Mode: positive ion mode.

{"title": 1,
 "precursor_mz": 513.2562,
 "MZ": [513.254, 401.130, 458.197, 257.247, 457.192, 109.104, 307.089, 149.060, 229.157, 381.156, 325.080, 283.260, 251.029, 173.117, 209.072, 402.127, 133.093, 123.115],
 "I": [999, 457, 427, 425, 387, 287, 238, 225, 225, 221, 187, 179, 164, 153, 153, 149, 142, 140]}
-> Precursor loses C4H8 to 457.192. Formula: undetermined. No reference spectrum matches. Retention 536 s.

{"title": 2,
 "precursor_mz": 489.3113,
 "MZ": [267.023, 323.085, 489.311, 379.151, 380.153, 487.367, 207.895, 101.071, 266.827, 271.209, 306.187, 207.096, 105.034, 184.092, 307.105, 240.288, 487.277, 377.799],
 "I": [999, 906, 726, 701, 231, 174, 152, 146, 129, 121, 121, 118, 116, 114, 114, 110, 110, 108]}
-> Small ions: 101.071 C4H9N2O+. Formula: undetermined. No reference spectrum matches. Retention 537 s.

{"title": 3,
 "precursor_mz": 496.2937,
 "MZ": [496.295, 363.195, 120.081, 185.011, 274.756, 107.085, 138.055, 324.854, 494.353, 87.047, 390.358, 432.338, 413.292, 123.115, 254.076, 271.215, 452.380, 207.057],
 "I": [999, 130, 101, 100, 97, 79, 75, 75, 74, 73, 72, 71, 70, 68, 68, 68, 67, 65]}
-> Ion formula probably C28H44NNaO3P+. This ion alone may not settle the call. Retention 542 s.

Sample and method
Instrument: maXis
Run type: blank
Dataset: CF Strains ASM Media
Accession: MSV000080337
